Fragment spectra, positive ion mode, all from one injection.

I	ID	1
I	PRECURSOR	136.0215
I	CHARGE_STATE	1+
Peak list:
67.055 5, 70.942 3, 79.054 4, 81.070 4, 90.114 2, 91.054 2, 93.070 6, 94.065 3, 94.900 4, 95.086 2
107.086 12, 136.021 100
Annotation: Likely inorganic or metal-containing ion. A better scan would help confirm this. Estimated probability 0.78. Elutes at 8.6 min.

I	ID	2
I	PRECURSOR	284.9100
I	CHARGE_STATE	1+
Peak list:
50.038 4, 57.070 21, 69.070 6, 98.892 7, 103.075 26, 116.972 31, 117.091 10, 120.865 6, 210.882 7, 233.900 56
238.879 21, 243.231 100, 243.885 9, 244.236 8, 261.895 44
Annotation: Likely inorganic or metal-containing ion. A better scan would help confirm this. Estimated probability 0.78. Elutes at 8.6 min.

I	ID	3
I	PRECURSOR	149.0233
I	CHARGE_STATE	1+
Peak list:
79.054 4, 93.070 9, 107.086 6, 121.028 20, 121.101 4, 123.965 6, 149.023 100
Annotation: Precursor loses CO to 121.028. The ion is C8H5O3+. Elutes at 8.6 min.

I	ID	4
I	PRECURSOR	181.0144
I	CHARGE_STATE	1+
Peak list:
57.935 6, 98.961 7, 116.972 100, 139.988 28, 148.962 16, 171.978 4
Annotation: Likely inorganic or metal-containing ion. Estimated probability 0.80. Elutes at 8.6 min.

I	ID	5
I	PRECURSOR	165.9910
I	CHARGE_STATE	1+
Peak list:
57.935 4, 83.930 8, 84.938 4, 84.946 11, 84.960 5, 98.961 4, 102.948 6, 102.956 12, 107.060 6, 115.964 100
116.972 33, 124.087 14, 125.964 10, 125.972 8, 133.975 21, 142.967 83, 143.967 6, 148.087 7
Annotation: Likely inorganic or metal-containing ion. Estimated probability 0.80. Elutes at 8.7 min.

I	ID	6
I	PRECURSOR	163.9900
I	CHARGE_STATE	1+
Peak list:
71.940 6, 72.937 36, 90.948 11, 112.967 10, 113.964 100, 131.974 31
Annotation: Likely inorganic or metal-containing ion. Estimated probability 0.80. Elutes at 8.7 min.

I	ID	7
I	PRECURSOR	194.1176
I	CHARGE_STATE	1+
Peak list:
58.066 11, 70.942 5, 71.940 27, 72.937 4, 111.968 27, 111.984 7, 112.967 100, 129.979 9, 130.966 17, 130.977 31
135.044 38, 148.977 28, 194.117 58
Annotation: Precursor loses C3H9N to 135.044. The ion is C11H16NO2+. Some main peaks are unassigned, so the spectrum may be mixed. Elutes at 8.7 min.

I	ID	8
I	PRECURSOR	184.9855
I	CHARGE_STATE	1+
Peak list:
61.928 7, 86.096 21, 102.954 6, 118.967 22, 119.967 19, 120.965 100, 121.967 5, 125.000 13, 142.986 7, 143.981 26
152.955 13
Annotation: Likely inorganic or metal-containing ion. Estimated probability 0.80. Elutes at 8.8 min.

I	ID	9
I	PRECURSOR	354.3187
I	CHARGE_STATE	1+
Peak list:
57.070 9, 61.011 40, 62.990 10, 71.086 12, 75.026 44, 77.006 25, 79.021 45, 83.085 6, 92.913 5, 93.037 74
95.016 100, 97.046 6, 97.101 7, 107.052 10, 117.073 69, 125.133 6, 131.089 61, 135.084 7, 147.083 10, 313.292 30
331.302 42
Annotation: Small ions: 125.133 C9H17+, 97.101 C7H13+, 83.085 C6H11+, 71.086 C5H11+, 57.070 C4H9+. Elutes at 8.9 min.

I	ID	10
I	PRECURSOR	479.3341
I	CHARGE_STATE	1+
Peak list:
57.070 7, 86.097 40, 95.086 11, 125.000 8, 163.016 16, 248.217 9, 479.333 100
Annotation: Small ions: 95.086 C7H11+, 86.097 C5H12N+, 57.070 C4H9+. Elutes at 8.9 min.

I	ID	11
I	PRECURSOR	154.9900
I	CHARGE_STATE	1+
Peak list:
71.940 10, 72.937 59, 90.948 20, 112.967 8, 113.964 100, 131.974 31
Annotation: Likely inorganic or metal-containing ion. Estimated probability 0.80. Elutes at 8.9 min.

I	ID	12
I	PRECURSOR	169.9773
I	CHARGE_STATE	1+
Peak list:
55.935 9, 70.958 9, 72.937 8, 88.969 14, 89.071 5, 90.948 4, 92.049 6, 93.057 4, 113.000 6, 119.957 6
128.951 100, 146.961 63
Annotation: Likely inorganic or metal-containing ion. Estimated probability 0.80. Elutes at 8.9 min.

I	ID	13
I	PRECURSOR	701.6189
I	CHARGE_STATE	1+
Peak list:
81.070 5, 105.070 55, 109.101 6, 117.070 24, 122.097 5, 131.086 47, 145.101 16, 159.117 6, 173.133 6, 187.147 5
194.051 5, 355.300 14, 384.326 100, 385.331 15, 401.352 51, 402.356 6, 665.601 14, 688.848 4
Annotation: [M+H]+ of C44H80N2O4; a weak lead is CCCCCCC(O)CCCCCCCCCCC(=O)NCc1cccc(CNC(=O)CCCCCCCCCCC(O)CCCCCC)c1 or something close to it. Class: Fatty Acyls. Estimated probability 0.52. Elutes at 8.9 min.
Chance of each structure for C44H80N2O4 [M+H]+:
- CCCCCCC(O)CCCCCCCCCCC(=O)NCc1cccc(CNC(=O)CCCCCCCCCCC(O)CCCCCC)c1 (0.52)
- none of these (0.48)

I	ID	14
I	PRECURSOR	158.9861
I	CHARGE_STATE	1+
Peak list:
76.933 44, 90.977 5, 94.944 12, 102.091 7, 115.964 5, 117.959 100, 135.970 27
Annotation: Likely inorganic or metal-containing ion. Estimated probability 0.80. Elutes at 8.9 min.

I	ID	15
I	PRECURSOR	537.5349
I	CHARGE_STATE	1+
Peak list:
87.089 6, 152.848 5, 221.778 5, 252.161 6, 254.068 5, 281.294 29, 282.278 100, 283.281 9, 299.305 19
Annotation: [M+H]+ of C34H68N2O2; a weak lead is N-[2-(hexadecanoylamino)ethyl]hexadecanamide, CCCCCCCCCCCCCCCC(=O)NCCNC(=O)CCCCCCCCCCCCCCC or something close to it. Class: Fatty Acyls. Estimated probability 0.50. Elutes at 8.9 min.
Chance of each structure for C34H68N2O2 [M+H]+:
- N-[2-(hexadecanoylamino)ethyl]hexadecanamide, CCCCCCCCCCCCCCCC(=O)NCCNC(=O)CCCCCCCCCCCCCCC (0.39)
- none of these (0.61)

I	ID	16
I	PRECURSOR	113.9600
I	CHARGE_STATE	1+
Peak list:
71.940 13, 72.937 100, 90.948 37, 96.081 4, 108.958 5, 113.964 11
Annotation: Likely inorganic or metal-containing ion. Estimated probability 0.80. Elutes at 8.9 min.

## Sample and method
Source: Mus musculus
MS platform: Q Exactive
Study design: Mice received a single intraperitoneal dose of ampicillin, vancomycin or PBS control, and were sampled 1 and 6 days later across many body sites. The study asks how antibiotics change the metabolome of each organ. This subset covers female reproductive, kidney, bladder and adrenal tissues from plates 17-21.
Extract: methanol-water (1:1)
Sex: female
Method: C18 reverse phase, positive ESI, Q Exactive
Data set: ABX 3D Mouse Plates 17-21
